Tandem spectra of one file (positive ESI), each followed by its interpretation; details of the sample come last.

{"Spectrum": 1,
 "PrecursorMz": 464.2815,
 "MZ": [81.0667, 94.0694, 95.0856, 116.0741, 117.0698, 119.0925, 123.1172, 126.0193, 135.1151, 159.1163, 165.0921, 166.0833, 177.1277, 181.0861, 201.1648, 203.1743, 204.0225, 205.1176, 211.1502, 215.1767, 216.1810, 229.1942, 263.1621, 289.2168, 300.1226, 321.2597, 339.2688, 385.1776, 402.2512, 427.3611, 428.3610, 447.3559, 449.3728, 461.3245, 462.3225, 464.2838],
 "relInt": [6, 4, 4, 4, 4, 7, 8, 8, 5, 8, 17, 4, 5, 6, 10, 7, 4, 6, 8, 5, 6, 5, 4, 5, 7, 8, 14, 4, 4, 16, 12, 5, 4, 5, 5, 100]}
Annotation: The ion is C26H42NO4S+. This scan alone may not settle the call. RT = 402 s

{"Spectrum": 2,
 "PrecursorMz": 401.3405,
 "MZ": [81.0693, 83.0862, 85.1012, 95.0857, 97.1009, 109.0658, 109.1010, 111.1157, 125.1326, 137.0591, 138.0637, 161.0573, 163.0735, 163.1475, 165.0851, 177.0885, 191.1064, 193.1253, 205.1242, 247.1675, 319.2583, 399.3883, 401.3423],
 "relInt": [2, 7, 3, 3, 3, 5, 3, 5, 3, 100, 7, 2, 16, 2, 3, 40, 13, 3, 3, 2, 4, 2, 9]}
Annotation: Ion C27H45O2+, likely [M+H]+ of C27H44O2; structure open. This scan alone may not settle the call. RT = 408 s.
Possible structures for C27H44O2 [M+H]+ (probability): CC(=CCCC(C)CCCC1(C)CCc2cc(O)cc(C)c2O1)CCCC(C)C (0.16); 2,8-dimethyl-2-(4,8,12-trimethyltridecyl)chromen-6-ol, Cc1cc(O)cc2c1OC(C)(CCCC(C)CCCC(C)CCCC(C)C)C=C2 (0.16); CC(=CCCC1(C)CCc2cc(O)cc(C)c2O1)CCCC(C)CCCC(C)C (0.08); CC(C)=CCCC(C)CCCC(C)CCCC1(C)CCc2cc(O)cc(C)c2O1 (0.05); 2,8-dimethyl-2-(2,8,12-trimethyltridecyl)chromen-6-ol, Cc1cc(O)cc2c1OC(C)(CC(C)CCCCCC(C)CCCC(C)C)C=C2 (0.04); not listed (0.51)
Annotated peaks: 401.3423 = C27H45O2+ precursor; 191.1064 = C12H15O2+; 137.0591 = C8H9O2+; 111.1157 = C8H15+; 83.0862 = C6H11+

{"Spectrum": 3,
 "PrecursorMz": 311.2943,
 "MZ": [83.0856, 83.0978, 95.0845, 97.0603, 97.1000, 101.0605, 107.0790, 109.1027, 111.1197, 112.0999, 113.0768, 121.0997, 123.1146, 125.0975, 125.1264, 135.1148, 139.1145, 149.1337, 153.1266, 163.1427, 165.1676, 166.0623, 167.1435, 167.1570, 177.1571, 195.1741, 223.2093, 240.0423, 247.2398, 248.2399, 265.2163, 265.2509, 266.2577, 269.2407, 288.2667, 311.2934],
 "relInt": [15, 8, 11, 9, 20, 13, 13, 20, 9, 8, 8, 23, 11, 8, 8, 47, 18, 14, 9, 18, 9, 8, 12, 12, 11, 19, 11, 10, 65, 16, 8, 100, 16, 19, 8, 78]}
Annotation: The ion is C20H39O2+. This scan alone may not settle the call. RT = 413 s

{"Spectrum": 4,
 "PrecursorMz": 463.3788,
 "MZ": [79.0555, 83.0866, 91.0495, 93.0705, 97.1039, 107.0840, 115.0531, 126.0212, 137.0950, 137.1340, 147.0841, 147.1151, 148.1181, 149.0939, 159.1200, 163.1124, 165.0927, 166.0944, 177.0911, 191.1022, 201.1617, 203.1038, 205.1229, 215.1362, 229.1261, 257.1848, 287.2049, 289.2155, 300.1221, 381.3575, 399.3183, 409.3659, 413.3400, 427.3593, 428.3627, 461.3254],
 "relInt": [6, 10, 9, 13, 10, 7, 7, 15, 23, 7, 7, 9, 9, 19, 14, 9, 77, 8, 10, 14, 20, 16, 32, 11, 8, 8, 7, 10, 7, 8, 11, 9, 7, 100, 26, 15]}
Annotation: The ion is C29H51O4+. This scan alone may not settle the call. Some main peaks are unassigned, so the spectrum may be mixed. RT = 400 s

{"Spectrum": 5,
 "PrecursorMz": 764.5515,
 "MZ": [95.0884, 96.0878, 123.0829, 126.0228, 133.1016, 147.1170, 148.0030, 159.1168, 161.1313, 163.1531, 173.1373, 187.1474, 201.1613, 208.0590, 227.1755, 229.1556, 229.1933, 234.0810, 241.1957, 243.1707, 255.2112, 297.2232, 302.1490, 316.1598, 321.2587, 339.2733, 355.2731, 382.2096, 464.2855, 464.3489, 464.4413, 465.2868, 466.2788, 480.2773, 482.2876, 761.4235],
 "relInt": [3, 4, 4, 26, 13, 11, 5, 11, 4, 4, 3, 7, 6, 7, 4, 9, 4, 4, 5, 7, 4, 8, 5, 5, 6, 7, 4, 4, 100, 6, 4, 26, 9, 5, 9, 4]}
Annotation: The ion is C44H78NO7S+. This scan alone may not settle the call. RT = 418 s

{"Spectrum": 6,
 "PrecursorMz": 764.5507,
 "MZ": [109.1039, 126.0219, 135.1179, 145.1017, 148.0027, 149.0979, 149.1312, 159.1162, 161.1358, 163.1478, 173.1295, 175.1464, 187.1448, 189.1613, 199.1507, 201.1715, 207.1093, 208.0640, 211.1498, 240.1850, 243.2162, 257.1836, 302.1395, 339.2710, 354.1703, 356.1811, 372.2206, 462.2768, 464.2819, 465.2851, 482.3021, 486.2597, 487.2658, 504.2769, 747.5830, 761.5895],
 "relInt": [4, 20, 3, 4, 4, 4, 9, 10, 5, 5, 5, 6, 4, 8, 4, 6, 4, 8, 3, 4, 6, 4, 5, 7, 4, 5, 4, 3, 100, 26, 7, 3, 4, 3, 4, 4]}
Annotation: [M+H]+ of C44H77NO7S; a weak lead is CCCCCCCCC=CCCCCCCCC(=O)OC1CCC2(C)C(CCC3C2CC(O)C2(C)C(C(C)CCC(=O)NCCS(=O)(=O)O)CCC32)C1 or something close to it. Class: Steroids and steroid derivatives. This scan alone may not settle the call. RT = 416 s.
Possible structures for C44H77NO7S [M+H]+ (probability): CCCCCCCCC=CCCCCCCCC(=O)OC1CCC2(C)C(CCC3C2CC(O)C2(C)C(C(C)CCC(=O)NCCS(=O)(=O)O)CCC32)C1 (0.61); not listed (0.39)
Annotated peaks: 464.2819 = C26H42NO4S+; 339.2710 = C21H39OS+; 208.0640 = C7H14NO4S+; 163.1478 = C12H19+; 161.1358 = C9H21S+; 159.1162 = C12H15+; 149.1312 = C11H17+; 126.0219 = C2H8NO3S+

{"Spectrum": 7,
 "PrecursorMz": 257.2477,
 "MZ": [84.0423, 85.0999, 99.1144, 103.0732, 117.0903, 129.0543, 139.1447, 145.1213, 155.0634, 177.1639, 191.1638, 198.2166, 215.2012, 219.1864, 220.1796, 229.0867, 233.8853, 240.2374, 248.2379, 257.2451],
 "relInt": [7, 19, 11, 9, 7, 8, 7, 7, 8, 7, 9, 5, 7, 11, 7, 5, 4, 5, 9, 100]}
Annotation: Precursor loses C3H6 to 215.2012. No confident formula. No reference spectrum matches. RT = 404 s

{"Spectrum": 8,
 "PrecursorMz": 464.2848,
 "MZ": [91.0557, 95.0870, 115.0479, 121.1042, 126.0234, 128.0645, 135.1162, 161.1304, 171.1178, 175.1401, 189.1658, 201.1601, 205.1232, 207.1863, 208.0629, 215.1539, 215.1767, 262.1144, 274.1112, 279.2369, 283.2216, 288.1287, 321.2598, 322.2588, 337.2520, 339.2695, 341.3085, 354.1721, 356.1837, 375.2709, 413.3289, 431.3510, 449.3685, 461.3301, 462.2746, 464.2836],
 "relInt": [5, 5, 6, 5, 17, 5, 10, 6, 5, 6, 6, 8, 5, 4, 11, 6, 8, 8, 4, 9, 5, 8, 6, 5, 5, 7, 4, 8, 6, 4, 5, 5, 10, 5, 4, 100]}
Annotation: Fragments with one fitting formula: 135.1162 C10H15+. No confident formula. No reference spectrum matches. RT = 397 s

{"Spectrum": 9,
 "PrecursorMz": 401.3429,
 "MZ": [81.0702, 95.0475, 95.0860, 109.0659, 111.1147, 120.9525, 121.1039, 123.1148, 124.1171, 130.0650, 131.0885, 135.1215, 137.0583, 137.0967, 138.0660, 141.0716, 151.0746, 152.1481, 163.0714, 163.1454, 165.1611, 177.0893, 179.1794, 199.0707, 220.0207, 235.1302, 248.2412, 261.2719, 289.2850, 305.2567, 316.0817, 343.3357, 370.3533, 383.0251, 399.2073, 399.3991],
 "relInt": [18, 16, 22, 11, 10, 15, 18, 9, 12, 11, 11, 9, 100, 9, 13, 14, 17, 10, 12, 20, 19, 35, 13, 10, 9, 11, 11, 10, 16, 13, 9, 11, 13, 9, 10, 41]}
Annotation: Fragments with one fitting formula: 138.0660 C6H8N3O+, 130.0650 C9H8N+, 81.0702 C6H9+. No confident formula. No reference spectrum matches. RT = 409 s

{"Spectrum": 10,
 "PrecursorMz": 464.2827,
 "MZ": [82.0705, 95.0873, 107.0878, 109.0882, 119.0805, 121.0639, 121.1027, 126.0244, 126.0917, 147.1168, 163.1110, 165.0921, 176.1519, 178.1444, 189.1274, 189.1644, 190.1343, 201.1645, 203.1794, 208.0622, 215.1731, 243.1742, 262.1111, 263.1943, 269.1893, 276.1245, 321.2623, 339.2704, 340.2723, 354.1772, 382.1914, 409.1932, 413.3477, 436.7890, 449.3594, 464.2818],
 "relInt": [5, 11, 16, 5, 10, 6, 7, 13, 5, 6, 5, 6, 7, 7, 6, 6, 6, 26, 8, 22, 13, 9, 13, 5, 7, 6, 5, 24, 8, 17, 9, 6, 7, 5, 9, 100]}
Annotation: The ion is C26H42NO4S+. RT = 397 s

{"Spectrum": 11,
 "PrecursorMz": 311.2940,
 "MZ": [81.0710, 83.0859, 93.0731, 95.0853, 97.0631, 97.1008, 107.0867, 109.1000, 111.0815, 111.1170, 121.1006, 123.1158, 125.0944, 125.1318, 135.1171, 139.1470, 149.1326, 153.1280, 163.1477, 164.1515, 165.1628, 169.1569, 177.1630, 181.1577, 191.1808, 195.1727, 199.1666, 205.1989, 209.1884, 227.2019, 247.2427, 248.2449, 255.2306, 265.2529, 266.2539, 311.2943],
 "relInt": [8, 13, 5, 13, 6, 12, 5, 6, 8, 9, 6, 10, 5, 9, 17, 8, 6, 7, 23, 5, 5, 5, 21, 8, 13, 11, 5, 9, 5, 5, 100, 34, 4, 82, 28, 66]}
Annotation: The ion is C20H39O2+. This scan alone may not settle the call. RT = 411 s

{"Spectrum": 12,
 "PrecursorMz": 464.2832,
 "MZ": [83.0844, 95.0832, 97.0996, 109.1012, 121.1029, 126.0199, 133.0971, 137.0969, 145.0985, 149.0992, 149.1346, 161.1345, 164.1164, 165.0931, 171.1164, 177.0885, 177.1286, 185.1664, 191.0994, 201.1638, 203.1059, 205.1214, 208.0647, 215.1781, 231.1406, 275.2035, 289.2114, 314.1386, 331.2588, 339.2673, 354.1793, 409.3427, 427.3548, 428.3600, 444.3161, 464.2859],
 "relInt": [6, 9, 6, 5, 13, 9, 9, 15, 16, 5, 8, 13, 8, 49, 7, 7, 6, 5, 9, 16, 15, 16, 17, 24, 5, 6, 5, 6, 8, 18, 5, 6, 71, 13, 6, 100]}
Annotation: Fragments with one fitting formula: 171.1164 C13H15+, 133.0971 C5H13N2O2+, 109.1012 C8H13+. No confident formula. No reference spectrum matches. RT = 398 s

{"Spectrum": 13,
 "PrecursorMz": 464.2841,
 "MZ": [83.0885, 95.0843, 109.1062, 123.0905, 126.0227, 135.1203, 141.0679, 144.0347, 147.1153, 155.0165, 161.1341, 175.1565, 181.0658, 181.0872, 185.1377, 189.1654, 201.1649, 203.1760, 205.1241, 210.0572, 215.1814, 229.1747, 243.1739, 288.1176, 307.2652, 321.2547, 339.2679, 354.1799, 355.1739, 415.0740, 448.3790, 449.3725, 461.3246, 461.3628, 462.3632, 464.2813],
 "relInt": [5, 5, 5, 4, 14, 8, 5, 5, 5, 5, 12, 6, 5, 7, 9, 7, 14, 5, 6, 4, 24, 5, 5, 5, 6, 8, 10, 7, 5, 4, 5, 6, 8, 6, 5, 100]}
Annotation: Ion formula probably C26H42NO4S+. This scan alone may not settle the call. RT = 403 s

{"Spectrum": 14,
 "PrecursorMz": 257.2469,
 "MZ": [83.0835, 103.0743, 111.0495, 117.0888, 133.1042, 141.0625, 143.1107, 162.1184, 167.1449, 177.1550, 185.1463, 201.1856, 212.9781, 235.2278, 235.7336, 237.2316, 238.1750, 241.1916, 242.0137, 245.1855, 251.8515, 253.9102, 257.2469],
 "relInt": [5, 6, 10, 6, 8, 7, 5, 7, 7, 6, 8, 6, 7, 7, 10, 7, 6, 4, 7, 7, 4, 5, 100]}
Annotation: The ion is C16H33O2+. This scan alone may not settle the call. RT = 406 s

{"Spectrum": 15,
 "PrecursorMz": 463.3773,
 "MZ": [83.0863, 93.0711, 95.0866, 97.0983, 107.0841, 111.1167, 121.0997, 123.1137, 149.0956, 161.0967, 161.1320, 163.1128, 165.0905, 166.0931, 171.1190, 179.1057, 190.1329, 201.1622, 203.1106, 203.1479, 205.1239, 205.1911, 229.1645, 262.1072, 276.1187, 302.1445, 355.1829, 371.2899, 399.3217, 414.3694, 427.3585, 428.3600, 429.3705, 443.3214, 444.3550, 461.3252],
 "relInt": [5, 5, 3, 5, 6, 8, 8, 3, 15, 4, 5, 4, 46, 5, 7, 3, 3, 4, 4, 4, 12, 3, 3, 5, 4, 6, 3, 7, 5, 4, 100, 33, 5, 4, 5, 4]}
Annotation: Ion formula probably C29H51O4+. This scan alone may not settle the call. RT = 399 s

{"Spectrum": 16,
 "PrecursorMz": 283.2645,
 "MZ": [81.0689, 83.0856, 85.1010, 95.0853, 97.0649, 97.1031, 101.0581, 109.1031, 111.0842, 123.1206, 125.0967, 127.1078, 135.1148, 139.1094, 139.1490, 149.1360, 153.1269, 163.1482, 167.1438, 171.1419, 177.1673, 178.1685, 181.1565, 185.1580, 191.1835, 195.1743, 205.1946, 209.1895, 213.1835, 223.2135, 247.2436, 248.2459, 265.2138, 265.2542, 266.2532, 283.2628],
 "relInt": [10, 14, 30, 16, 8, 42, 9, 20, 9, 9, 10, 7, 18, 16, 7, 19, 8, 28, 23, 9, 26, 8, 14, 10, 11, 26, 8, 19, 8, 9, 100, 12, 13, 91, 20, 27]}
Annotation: Precursor loses H2O to 265.2542, 2 H2O to 247.2436. Fragments with one fitting formula: 153.1269 C10H17O+, 97.0649 C6H9O+, 95.0853 C7H11+, 85.1010 C6H13+, 83.0856 C6H11+. No confident formula. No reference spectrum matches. RT = 418 s

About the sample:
Species: Homo sapiens
Mass spectrometer: maXis
Extract: methanol-water (1:1)
Method: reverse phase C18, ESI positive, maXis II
Clinical group: liver cirrhosis
Material: feces
Project: twin study
Keywords: fecal, NAFLD, twins
MassIVE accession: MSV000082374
